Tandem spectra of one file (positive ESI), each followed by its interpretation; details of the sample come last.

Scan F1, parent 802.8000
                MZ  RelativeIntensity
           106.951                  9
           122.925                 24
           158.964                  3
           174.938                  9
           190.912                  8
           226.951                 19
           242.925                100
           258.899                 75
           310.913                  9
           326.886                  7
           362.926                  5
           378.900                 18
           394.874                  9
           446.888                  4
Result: Probably not a sample metabolite as such: salt cluster ion, C11H7O18F6Na8K2+. Retention 3.0 min.

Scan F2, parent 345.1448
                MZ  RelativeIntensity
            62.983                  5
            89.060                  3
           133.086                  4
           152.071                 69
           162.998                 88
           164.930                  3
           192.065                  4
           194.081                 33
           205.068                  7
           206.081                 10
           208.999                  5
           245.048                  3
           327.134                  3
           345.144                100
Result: Assigned ions: 194.081 C10H12NO3+, 152.071 C8H10NO2+. Ion C18H21N2O5+, likely [M+H]+ of C18H20N2O5; structure open. Retention 3.3 min.

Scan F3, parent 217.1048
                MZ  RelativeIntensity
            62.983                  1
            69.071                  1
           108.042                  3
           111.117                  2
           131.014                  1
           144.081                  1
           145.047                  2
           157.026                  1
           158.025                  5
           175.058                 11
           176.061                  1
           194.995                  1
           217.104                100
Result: Neutral losses: C3H6 to 175.058. No confident formula. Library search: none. Retention 3.1 min.

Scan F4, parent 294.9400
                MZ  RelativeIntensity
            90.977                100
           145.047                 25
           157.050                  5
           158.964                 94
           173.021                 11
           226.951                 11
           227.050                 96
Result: Probably not a sample metabolite as such: salt cluster ion, C4H2O6F3Na4+. Retention 3.0 min.

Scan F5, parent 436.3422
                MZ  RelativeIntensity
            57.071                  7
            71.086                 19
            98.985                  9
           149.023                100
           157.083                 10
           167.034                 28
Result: Fragment formulas: 167.034 C8H7O4+, 149.023 C8H5O3+, 71.086 C5H11+. Ion C26H46NO4+, likely [M+NH4]+ of C26H42O4; structure open. Likely class: Benzene and substituted derivatives. Retention 1.0 min.
Possible structures for C26H42O4 [M+NH4]+ (probability): Dinonyl phthalate, CCCCCCCCCOC(=O)c1ccccc1C(=O)OCCCCCCCCC 0.11; Octyl decyl phthalate, CCCCCCCCCCOC(=O)c1ccccc1C(=O)OCCCCCCCC 0.05; 1-O-heptyl 2-O-undecyl benzene-1,2-dicarboxylate, CCCCCCCCCCCOC(=O)c1ccccc1C(=O)OCCCCCCC 0.04; bis(2-ethylheptyl) benzene-1,2-dicarboxylate, CCCCCC(CC)COC(=O)c1ccccc1C(=O)OCC(CC)CCCCC 0.03; not listed 0.77

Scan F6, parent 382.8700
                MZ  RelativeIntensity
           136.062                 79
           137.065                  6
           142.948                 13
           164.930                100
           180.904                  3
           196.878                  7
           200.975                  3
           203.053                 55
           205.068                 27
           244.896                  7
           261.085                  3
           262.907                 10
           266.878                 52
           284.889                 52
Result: Reads as inorganic or metal-containing ion. A better scan would help confirm this. Retention 3.7 min.

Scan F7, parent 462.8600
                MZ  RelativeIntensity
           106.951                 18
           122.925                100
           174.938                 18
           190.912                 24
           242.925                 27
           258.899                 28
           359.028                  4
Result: Reads as inorganic or metal-containing ion. Retention 2.9 min.

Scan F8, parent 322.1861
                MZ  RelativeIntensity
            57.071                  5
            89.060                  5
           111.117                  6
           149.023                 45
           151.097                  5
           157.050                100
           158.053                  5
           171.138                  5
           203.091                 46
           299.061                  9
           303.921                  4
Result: Fragments: 203.091 C9H15O5+, 157.050 C7H9O4+. Ion C14H28NO7+, likely [M+NH4]+ of C14H24O7; structure open. Retention 2.4 min.
Possible structures for C14H24O7 [M+NH4]+ (probability): CCCCOC(=O)CC(O)(CC(=O)OCC)C(=O)OCC 0.08; triethyl 2-ethoxypropane-1,2,3-tricarboxylate, CCOC(=O)CC(CC(=O)OCC)(OCC)C(=O)OCC 0.07; diethyl 2-(diethoxymethyl)-3-formylbutanedioate, CCOC(=O)C(C=O)C(C(=O)OCC)C(OCC)OCC 0.05; not listed 0.80

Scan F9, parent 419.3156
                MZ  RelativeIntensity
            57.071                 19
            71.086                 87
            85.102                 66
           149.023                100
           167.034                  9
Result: Assigned ions: 149.023 C8H5O3+, 85.102 C6H13+, 71.086 C5H11+, 57.071 C4H9+. Ion C26H43O4+, likely [M+H]+ of C26H42O4; structure open. Likely class: Benzene and substituted derivatives. Retention 1.8 min.
Possible structures for C26H42O4 [M+H]+ (probability): Diisononyl phthalate, CC(C)CCCCCCOC(=O)c1ccccc1C(=O)OCCCCCCC(C)C 0.30; Bis(3,5,5-trimethylhexyl) phthalate, CC(CCOC(=O)c1ccccc1C(=O)OCCC(C)CC(C)(C)C)CC(C)(C)C 0.05; bis(2,4-dimethylheptyl) benzene-1,2-dicarboxylate, CCCC(C)CC(C)COC(=O)c1ccccc1C(=O)OCC(C)CC(C)CCC 0.03; not listed 0.62

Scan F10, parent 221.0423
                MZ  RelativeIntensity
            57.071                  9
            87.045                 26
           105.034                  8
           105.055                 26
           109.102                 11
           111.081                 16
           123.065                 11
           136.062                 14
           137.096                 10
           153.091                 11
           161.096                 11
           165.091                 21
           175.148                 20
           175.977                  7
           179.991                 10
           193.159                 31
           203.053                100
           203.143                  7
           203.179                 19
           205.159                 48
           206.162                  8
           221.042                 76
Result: Neutral losses: H3PO4 to 123.065. By mass alone: 123.065 C4H11O4+, 87.045 C4H7O2+. No confident formula. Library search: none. Retention 3.7 min.

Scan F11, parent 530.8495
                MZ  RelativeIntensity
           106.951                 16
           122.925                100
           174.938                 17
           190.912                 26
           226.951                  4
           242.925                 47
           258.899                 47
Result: Reads as inorganic or metal-containing ion. Retention 2.9 min.

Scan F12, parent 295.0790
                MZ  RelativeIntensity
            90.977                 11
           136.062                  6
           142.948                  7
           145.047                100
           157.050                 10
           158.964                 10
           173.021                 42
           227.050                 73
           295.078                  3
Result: [M+Na]+ of C12H16O7; a weak lead is 2,3,4-trihydroxybutyl 2,4-dihydroxy-6-methylbenzoate, Cc1cc(O)cc(O)c1C(=O)OCC(O)C(O)CO or something close to it. The call may need more than this one scan. Retention 3.3 min.
Possible structures for C12H16O7 [M+Na]+ (probability): 2,3,4-trihydroxybutyl 2,4-dihydroxy-6-methylbenzoate, Cc1cc(O)cc(O)c1C(=O)OCC(O)C(O)CO 0.41; Roccellatol, Cc1cc(O)c(C(=O)OCC(O)C(O)CO)c(O)c1 0.06; not listed 0.53

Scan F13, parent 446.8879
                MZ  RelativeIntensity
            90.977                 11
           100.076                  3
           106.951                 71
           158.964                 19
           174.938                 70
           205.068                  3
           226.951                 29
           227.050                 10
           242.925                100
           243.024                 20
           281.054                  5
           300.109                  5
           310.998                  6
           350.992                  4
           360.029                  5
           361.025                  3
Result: Reads as inorganic or metal-containing ion. Retention 3.1 min.

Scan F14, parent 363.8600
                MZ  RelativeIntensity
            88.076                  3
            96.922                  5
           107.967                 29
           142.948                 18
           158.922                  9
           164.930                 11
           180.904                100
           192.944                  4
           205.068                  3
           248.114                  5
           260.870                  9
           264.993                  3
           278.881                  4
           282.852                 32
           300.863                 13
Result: Reads as inorganic or metal-containing ion. Retention 3.7 min.

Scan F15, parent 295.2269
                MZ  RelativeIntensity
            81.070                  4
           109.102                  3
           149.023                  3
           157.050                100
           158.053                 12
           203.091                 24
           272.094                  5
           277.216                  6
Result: Best ion formula, uncertain: C18H31O3+. The call may need more than this one scan. Much of the strong signal is not assigned to this ion. Retention 2.4 min.

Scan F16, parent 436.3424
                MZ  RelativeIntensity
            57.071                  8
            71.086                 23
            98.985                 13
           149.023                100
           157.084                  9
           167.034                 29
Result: Peaks explained: 167.034 C8H7O4+, 149.023 C8H5O3+, 71.086 C5H11+, 57.071 C4H9+. Ion C26H46NO4+, likely [M+NH4]+ of C26H42O4; structure open. Likely class: Benzene and substituted derivatives. Retention 1.7 min.
Possible structures for C26H42O4 [M+NH4]+ (probability): Dinonyl phthalate, CCCCCCCCCOC(=O)c1ccccc1C(=O)OCCCCCCCCC 0.11; Octyl decyl phthalate, CCCCCCCCCCOC(=O)c1ccccc1C(=O)OCCCCCCCC 0.05; 1-O-heptyl 2-O-undecyl benzene-1,2-dicarboxylate, CCCCCCCCCCCOC(=O)c1ccccc1C(=O)OCCCCCCC 0.04; bis(2-ethylheptyl) benzene-1,2-dicarboxylate, CCCCCC(CC)COC(=O)c1ccccc1C(=O)OCC(CC)CCCCC 0.03; not listed 0.77

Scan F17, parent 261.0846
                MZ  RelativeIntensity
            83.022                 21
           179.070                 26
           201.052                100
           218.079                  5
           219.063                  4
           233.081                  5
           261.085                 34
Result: Main product ions: 219.063 C10H12NaO4+, 218.079 C10H13NNaO3+, 201.052 C10H10NaO3+, 179.070 C10H11O3+. Ion C11H14N2NaO4+, likely [M+Na]+ of C11H14N2O4; structure open. Retention 3.4 min.

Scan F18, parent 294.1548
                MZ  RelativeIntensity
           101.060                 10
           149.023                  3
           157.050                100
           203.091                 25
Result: Neutral losses: C3H9NO2 to 203.091. Assigned ions: 203.091 C9H15O5+, 157.050 C7H9O4+, 101.060 C5H9O2+. Likely Triethyl citrate, CCOC(=O)CC(O)(CC(=O)OCC)C(=O)OCC or a close isomer (C12H20O7, [M+NH4]+). Likely class: Carboxylic acids and derivatives. Retention 2.6 min.
Possible structures for C12H20O7 [M+NH4]+ (probability): Triethyl citrate, CCOC(=O)CC(O)(CC(=O)OCC)C(=O)OCC 0.43; not listed 0.57

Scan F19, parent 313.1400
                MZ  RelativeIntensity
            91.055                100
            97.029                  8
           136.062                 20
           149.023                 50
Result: By mass alone: 149.023 C8H5O3+, 136.062 C5H6N5+, 97.029 C5H5O2+, 91.055 C7H7+. Possible markers: 149.023 (phthalate), 136.062 (protonated adenine), 91.055 (benzyl or tropylium). Tentative formulas, best first: C14H21N2O6+ (59% of fragment height). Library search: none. Retention 3.2 min.

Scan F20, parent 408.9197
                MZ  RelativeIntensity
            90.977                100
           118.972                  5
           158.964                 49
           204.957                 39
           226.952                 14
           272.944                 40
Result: Reads as inorganic or metal-containing ion. Retention 2.8 min.

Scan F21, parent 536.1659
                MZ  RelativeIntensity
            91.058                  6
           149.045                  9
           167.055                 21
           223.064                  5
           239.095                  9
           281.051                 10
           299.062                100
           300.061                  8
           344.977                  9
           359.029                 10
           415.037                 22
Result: Reads as siloxane background ion. Retention 1.2 min.

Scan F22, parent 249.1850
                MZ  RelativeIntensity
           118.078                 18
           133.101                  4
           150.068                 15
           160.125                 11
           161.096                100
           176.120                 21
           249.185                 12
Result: Main product ions: 161.096 C11H13O+, 133.101 C10H13+. Ion C16H25O2+, likely [M+H]+ of C16H24O2; structure open. Retention 0.0 min.

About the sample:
Organism: Aspergillus nidulans
Instrument: Q Exactive
Preparation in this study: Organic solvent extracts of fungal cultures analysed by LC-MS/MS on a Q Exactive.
Strain: FGSC A4
Genotype: rpdA knockdown
Extract: organic solvent extract
Data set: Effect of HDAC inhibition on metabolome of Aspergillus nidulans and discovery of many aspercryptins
